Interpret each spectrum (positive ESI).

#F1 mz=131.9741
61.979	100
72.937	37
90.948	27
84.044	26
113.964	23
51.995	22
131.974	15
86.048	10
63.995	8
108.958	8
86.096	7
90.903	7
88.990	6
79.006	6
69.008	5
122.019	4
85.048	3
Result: Likely iron adduct ion: FeC2H6NO2+. It comes off at 3.2 min.

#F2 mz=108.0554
81.045	100	C4H5N2+
108.056	62	precursor
71.929	25
89.940	12
90.948	7
80.049	7
72.937	5
92.057	5
99.055	3
106.073	3
Result: C5H6N3+; most likely C5H5N3 as [M+H]+. No structure assigned. It comes off at 3.2 min.
Candidates for C5H5N3 [M+H]+, with the chance of each: 2-(1H-pyrazol-5-yl)acetonitrile, N#CCc1ccn[nH]1 (0.07) | 2-(1H-imidazol-5-yl)acetonitrile, N#CCc1cnc[nH]1 (0.07) | none of these (0.86)

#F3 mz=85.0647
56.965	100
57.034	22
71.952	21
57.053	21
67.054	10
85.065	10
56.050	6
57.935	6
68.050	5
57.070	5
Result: C5H9O+; most likely C5H8O as [M+H]+. No structure assigned. It comes off at 3.3 min.

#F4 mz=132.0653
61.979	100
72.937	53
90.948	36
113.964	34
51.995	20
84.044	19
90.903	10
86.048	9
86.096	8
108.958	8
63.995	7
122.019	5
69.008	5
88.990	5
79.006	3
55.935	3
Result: Tentative composition C5H10NO3+. Some main peaks are unassigned, so the spectrum may be mixed. It comes off at 3.3 min.

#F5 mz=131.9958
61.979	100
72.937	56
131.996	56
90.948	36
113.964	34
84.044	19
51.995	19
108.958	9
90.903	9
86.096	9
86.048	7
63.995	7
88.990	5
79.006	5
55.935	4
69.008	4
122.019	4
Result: Tentative composition C3H3ClN3O+. Possibly formed in the source. It comes off at 3.3 min.

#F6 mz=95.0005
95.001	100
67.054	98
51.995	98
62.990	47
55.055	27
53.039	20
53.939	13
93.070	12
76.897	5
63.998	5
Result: Ion formula CH4ClN2O+; adduct and structure open. It comes off at 3.3 min.

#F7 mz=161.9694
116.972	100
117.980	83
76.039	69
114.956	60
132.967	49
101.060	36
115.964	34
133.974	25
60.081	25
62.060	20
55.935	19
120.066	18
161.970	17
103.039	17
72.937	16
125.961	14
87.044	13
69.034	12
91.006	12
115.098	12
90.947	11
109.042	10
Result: Reads as inorganic or metal-containing ion. This scan alone may not settle the call. It comes off at 3.3 min.

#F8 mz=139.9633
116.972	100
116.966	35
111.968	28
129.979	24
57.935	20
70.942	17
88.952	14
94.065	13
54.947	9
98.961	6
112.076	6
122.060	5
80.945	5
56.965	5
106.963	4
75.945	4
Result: Reads as inorganic or metal-containing ion. It comes off at 3.3 min.

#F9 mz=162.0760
76.039	100	C2H6NO2+
116.972	74
60.081	65	C3H10N+
115.964	57
103.039	56	C4H7O3+
101.060	47	C5H9O2+
117.980	45
62.060	45	C2H8NO+
120.066	42	C4H10NO3+
114.957	39
132.967	39
87.044	35	C4H7O2+
74.060	32	C3H8NO+
162.077	27	precursor
55.935	24
84.068	19
52.028	16
Result: C6H12NO4+; most likely C6H11NO4 as [M+H]+. No structure assigned. It comes off at 3.3 min.

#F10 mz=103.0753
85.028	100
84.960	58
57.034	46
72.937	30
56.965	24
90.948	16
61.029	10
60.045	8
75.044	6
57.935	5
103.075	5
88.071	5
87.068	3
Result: C5H11O2+; most likely C5H10O2 as [M+H]+. No structure assigned. Some main peaks are unassigned, so the spectrum may be mixed. It comes off at 3.3 min.

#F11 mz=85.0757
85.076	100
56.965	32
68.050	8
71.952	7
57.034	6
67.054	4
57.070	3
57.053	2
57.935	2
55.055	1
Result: Tentative composition C4H9N2+. It comes off at 3.3 min.

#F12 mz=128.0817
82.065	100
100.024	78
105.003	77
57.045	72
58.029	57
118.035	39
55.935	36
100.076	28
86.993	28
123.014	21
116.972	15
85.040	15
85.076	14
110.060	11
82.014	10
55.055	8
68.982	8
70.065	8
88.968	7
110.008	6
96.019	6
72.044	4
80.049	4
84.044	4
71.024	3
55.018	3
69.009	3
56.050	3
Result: Tentative composition C5H10N3O+. It comes off at 3.3 min.

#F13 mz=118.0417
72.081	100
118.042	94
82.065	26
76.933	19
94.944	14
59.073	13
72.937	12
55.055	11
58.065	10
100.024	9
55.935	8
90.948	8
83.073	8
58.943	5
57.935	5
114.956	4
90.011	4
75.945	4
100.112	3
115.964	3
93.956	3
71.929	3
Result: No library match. No confident formula. Losses from the precursor: HCl to 82.065. By mass alone: 82.065 C5H8N+, 58.065 C3H8N+, 55.055 C4H7+. It comes off at 3.3 min.

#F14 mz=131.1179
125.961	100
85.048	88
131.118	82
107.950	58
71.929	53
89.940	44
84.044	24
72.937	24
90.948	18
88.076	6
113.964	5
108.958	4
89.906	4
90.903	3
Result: Tentative composition C6H15N2O+. Some main peaks are unassigned, so the spectrum may be mixed. It comes off at 3.4 min.

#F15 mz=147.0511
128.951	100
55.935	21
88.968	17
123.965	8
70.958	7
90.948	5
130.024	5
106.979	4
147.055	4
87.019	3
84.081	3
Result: Tentative composition C3H7N4O3+. Some main peaks are unassigned, so the spectrum may be mixed. It comes off at 3.4 min.

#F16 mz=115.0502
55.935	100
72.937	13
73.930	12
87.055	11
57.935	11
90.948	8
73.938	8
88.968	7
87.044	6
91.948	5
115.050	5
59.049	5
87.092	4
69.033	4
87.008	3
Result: C4H7N2O2+; most likely C4H6N2O2 as [M+H]+. No structure assigned. Some main peaks are unassigned, so the spectrum may be mixed. It comes off at 3.4 min.

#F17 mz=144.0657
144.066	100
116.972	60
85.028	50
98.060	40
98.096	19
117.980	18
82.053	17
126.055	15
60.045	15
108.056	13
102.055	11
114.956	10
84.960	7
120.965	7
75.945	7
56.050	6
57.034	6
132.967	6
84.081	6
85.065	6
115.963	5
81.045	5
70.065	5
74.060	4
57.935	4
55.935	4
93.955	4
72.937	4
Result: Ion formula C6H10NO3+; adduct and structure open. This scan alone may not settle the call. It comes off at 3.4 min.

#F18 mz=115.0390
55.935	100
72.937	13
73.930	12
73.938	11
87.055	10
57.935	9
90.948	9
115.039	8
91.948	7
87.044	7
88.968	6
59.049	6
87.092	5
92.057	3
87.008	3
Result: Ion formula C5H7O3+; adduct and structure open. This scan alone may not settle the call. Some main peaks are unassigned, so the spectrum may be mixed. It comes off at 3.4 min.

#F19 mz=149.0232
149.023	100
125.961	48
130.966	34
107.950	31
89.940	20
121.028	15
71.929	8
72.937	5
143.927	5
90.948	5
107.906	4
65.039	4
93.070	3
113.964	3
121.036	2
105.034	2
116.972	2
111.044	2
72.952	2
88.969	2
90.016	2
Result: Reads as inorganic or metal-containing ion. It comes off at 3.5 min.

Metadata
Species: Homo sapiens
Material: plasma
Method: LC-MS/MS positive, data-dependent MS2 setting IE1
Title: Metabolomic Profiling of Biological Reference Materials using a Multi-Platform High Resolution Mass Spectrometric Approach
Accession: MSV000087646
